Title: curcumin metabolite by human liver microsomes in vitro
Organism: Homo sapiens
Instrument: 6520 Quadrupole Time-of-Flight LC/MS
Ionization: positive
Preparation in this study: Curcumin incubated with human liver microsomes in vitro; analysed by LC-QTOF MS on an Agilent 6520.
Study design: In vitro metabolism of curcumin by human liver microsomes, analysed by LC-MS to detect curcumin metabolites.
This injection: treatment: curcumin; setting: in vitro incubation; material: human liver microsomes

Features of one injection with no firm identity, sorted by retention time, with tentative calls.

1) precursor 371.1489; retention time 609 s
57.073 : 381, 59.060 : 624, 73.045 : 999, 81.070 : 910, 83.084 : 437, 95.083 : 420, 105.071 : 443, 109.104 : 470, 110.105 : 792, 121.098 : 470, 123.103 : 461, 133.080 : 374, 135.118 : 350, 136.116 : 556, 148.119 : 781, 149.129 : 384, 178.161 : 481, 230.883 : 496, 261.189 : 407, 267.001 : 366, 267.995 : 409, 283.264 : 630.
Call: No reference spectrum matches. No confident formula. By mass alone: 81.070 C6H9+, 59.060 C2H7N2+.

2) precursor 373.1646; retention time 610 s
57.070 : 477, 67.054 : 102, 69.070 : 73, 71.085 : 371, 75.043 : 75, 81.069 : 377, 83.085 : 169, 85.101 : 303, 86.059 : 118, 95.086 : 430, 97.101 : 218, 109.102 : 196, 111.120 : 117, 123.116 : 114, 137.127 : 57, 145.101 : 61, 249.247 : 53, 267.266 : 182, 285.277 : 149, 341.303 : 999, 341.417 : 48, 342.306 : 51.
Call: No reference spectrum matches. No confident formula. By mass alone: 145.101 C11H13+, 123.116 C9H15+, 109.102 C8H13+, 97.101 C7H13+, 95.086 C7H11+, 86.059 C4H8NO+, 85.101 C6H13+, 83.085 C6H11+, 81.069 C6H9+, 75.043 C3H7O2+, 71.085 C5H11+, 69.070 C5H9+, 67.054 C5H7+, 57.070 C4H9+.

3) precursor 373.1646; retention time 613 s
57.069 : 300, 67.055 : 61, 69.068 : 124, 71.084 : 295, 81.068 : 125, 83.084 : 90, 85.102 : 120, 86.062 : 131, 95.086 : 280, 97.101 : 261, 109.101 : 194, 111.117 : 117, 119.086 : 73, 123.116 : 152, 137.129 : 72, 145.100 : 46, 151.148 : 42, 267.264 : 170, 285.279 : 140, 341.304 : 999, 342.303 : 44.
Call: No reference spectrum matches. No confident formula. By mass alone: 123.116 C9H15+, 119.086 C9H11+, 111.117 C8H15+, 109.101 C8H13+, 97.101 C7H13+, 95.086 C7H11+, 85.102 C6H13+, 57.069 C4H9+.

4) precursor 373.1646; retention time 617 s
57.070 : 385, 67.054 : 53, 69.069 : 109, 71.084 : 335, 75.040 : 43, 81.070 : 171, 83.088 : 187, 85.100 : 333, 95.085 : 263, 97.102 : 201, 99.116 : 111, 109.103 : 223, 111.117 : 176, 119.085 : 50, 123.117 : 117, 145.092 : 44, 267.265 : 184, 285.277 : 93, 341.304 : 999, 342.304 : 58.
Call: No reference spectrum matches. No confident formula. By mass alone: 123.117 C9H15+, 119.085 C9H11+, 111.117 C8H15+, 99.116 C7H15+, 97.102 C7H13+, 95.085 C7H11+, 85.100 C6H13+, 81.070 C6H9+, 71.084 C5H11+, 67.054 C5H7+, 57.070 C4H9+.

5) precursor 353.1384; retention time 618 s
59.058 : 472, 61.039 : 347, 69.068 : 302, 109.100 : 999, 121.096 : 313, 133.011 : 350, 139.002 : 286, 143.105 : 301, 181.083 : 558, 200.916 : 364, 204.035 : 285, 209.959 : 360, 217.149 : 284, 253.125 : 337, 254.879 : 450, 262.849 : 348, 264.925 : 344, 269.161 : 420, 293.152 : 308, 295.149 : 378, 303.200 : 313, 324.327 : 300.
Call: Best ion formula, uncertain: C21H21O5+. Much of the strong signal is not assigned to this ion.

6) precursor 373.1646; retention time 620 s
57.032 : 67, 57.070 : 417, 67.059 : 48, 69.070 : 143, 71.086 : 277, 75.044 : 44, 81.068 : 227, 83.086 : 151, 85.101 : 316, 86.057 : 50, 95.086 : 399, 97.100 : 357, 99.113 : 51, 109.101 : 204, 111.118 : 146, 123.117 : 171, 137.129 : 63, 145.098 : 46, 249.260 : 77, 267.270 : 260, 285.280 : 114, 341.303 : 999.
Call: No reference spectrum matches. No confident formula. By mass alone: 123.117 C9H15+, 109.101 C8H13+, 97.100 C7H13+, 95.086 C7H11+, 85.101 C6H13+, 83.086 C6H11+, 71.086 C5H11+, 69.070 C5H9+, 57.070 C4H9+.

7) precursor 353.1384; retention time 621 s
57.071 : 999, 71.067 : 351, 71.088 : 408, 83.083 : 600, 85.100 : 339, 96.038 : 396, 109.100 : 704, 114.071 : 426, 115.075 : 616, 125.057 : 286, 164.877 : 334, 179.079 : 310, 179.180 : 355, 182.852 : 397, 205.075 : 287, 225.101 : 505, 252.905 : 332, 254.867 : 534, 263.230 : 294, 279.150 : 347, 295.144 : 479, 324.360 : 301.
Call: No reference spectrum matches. No confident formula. By mass alone: 115.075 C6H11O2+, 85.100 C6H13+, 57.071 C4H9+.

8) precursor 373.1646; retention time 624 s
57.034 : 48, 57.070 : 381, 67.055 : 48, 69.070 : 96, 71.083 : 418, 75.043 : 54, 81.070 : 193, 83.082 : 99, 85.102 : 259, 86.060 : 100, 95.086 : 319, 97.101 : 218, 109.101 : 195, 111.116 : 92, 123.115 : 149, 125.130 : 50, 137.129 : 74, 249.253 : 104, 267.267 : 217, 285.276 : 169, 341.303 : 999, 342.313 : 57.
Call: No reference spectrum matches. No confident formula. By mass alone: 111.116 C8H15+, 109.101 C8H13+, 97.101 C7H13+, 86.060 C4H8NO+, 85.102 C6H13+, 81.070 C6H9+, 75.043 C3H7O2+, 69.070 C5H9+, 57.070 C4H9+.

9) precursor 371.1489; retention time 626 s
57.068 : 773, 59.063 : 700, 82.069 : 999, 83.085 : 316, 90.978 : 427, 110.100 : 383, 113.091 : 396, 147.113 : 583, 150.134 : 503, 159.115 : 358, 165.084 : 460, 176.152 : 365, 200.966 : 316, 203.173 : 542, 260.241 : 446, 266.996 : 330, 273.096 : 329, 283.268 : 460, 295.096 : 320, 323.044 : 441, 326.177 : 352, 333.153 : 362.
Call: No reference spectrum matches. No confident formula. By mass alone: 83.085 C6H11+.

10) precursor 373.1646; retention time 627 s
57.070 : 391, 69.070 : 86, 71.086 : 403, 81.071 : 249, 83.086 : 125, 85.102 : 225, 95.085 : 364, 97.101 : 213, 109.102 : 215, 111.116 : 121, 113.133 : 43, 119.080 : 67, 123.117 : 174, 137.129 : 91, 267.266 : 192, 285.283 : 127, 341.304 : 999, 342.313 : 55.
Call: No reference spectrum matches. No confident formula. By mass alone: 123.117 C9H15+, 119.080 C4H11N2O2+, 111.116 C8H15+, 109.102 C8H13+, 97.101 C7H13+, 95.085 C7H11+, 83.086 C6H11+, 71.086 C5H11+, 69.070 C5H9+, 57.070 C4H9+.

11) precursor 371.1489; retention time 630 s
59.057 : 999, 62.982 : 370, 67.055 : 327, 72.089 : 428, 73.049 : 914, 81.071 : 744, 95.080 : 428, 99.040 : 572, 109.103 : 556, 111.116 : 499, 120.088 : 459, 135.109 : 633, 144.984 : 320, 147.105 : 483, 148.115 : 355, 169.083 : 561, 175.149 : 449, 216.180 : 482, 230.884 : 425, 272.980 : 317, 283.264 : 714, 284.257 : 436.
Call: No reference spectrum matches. No confident formula. By mass alone: 111.116 C8H15+, 81.071 C6H9+.

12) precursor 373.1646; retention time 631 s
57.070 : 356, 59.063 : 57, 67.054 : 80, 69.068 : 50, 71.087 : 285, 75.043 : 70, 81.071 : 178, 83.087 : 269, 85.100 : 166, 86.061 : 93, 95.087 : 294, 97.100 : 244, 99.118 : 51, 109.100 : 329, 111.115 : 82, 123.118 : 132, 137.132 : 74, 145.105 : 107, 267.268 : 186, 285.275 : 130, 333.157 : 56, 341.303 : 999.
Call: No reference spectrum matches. No confident formula. By mass alone: 137.132 C10H17+, 97.100 C7H13+, 86.061 C4H8NO+, 75.043 C3H7O2+, 67.054 C5H7+, 57.070 C4H9+.

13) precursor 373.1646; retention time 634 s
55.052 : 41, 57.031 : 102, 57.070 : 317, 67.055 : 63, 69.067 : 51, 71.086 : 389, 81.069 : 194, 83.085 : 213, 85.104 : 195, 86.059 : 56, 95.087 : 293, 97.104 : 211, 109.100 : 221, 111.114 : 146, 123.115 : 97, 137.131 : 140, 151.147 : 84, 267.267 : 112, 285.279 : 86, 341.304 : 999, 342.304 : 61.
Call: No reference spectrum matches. No confident formula. By mass alone: 151.147 C11H19+, 109.100 C8H13+, 86.059 C4H8NO+, 83.085 C6H11+, 81.069 C6H9+, 71.086 C5H11+, 57.070 C4H9+.

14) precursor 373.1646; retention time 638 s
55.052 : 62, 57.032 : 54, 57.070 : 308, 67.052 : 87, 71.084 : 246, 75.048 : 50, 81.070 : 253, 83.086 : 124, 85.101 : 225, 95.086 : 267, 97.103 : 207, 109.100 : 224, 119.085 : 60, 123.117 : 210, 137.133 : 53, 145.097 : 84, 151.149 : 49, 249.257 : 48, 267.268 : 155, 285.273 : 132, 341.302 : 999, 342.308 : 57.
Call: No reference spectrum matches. No confident formula. By mass alone: 137.133 C10H17+, 123.117 C9H15+, 119.085 C9H11+, 95.086 C7H11+, 85.101 C6H13+, 83.086 C6H11+, 81.070 C6H9+, 71.084 C5H11+, 57.070 C4H9+, 57.032 C3H5O+.

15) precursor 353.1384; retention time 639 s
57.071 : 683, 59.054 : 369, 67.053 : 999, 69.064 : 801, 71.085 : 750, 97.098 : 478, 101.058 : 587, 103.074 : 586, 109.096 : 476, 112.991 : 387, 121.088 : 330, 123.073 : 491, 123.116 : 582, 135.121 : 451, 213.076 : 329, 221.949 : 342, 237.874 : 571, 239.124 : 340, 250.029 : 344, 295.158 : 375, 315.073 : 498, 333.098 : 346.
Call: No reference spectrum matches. No confident formula. By mass alone: 123.116 C9H15+, 71.085 C5H11+.

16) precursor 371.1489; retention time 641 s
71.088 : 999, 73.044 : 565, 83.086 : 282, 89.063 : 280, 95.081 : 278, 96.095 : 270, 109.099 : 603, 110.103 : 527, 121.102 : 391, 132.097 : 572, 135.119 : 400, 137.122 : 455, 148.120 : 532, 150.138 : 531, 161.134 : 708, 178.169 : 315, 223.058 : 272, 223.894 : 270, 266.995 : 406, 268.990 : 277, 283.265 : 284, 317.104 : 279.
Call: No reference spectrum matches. No confident formula. By mass alone: 121.102 C9H13+, 83.086 C6H11+.

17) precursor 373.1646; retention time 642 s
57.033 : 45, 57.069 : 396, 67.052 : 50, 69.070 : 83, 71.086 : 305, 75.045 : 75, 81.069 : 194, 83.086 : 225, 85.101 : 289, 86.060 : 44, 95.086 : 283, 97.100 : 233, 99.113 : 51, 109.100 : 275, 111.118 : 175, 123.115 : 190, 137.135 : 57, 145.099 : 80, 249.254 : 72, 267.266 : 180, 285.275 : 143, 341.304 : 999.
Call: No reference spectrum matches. No confident formula. By mass alone: 109.100 C8H13+, 85.101 C6H13+, 71.086 C5H11+, 69.070 C5H9+, 57.069 C4H9+.

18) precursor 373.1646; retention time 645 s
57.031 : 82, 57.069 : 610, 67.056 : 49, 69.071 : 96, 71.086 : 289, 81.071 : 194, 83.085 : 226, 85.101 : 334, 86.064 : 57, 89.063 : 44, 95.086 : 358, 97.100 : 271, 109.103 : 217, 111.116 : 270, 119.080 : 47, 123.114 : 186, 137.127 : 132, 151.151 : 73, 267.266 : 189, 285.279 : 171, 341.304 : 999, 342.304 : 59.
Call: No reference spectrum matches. No confident formula. By mass alone: 111.116 C8H15+, 95.086 C7H11+, 85.101 C6H13+, 83.085 C6H11+, 71.086 C5H11+, 57.069 C4H9+.

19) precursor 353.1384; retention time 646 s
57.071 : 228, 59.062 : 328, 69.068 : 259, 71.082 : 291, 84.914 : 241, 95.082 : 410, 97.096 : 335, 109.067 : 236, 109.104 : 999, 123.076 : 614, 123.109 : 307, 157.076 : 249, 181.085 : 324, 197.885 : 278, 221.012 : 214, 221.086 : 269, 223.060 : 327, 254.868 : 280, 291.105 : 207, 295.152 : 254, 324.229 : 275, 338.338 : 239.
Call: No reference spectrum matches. No confident formula. By mass alone: 157.076 C10H9N2+.

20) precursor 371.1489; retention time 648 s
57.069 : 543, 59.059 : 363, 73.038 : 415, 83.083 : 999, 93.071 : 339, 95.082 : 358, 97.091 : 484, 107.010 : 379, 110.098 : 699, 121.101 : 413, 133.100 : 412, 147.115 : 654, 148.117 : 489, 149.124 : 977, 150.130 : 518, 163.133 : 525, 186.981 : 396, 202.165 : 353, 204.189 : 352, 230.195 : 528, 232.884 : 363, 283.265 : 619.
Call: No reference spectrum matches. No confident formula. By mass alone: 163.133 C8H19O3+, 133.100 C10H13+, 121.101 C9H13+, 59.059 C2H7N2+.

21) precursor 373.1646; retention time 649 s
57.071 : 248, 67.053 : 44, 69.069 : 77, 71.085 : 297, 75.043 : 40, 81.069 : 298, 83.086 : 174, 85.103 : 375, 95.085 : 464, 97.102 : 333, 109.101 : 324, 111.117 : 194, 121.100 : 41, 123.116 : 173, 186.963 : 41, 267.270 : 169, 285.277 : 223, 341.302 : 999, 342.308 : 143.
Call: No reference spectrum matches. No confident formula. By mass alone: 123.116 C9H15+, 111.117 C8H15+, 109.101 C8H13+, 95.085 C7H11+, 83.086 C6H11+, 81.069 C6H9+, 71.085 C5H11+, 69.069 C5H9+, 57.071 C4H9+.

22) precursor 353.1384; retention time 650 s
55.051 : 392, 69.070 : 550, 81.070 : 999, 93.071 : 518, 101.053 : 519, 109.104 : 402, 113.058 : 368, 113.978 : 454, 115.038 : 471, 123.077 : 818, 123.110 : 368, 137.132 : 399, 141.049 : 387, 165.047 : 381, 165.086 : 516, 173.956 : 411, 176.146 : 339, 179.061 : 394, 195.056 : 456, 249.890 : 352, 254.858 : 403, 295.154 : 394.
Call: Best ion formula, uncertain: C21H21O5+. Much of the strong signal is not assigned to this ion.
